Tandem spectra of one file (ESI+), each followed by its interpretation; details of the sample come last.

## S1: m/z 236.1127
57.034 (119) <C3H5O+>; 90.977 (333); 109.055 (56); 132.987 (69); 137.141 (61); 159.065 (999) <C7H11O4+ loss of C2H7NO2>; 160.068 (116); 172.978 (152); 209.167 (60); 219.014 (57)
-> Likely triacetin, CC(=O)OCC(COC(C)=O)OC(C)=O (C9H14O6, [M+NH4]+). Elutes at 172 s.
Chance of each structure for C9H14O6 [M+NH4]+: triacetin, CC(=O)OCC(COC(C)=O)OC(C)=O: 87%; something else: 13%

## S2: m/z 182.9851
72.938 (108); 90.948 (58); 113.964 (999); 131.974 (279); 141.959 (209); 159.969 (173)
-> Reads as inorganic or metal-containing ion. Elutes at 170 s.

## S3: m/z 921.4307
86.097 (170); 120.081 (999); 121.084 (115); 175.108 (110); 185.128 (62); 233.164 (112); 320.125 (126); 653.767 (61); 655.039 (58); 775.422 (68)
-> Low-mass fragments fit 120.081 C8H10N+, 86.097 C5H12N+. Elutes at 171 s.

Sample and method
Source: Homo sapiens
Mass spectrometer: Q Exactive
Material: blood plasma
Dataset: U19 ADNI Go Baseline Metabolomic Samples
Keywords: plasma
MassIVE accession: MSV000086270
